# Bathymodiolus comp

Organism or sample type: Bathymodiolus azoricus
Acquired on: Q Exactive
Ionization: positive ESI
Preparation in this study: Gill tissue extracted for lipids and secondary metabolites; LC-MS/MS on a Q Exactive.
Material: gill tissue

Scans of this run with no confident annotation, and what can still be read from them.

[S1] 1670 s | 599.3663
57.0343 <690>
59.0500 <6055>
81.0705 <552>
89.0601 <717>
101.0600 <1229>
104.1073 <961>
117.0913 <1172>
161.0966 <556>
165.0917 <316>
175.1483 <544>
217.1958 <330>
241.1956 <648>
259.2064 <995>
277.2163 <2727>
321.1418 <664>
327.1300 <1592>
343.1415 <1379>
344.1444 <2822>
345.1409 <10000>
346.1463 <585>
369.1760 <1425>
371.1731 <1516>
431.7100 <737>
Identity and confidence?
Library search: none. Formula: undetermined. Low-mass fragments fit 117.0913 C6H13O2+, 104.1073 C5H14NO+, 101.0600 C5H9O2+, 89.0601 C4H9O2+, 81.0705 C6H9+.

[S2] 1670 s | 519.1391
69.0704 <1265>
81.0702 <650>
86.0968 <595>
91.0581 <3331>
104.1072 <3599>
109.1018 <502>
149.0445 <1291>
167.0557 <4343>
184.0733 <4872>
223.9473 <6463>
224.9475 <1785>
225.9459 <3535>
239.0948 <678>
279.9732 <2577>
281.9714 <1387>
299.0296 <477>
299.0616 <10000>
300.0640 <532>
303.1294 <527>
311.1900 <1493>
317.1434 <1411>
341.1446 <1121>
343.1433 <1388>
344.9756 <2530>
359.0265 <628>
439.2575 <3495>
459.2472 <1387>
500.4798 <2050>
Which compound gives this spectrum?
Likely metal adduct ion. A better scan would help confirm this. Estimated probability 0.79.

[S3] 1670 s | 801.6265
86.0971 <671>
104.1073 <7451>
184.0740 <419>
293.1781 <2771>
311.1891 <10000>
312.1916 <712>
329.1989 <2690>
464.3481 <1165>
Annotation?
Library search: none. Formula: undetermined. Low-mass fragments fit 104.1073 C5H14NO+, 86.0971 C5H12N+. Possible markers: 104.1073 (choline).
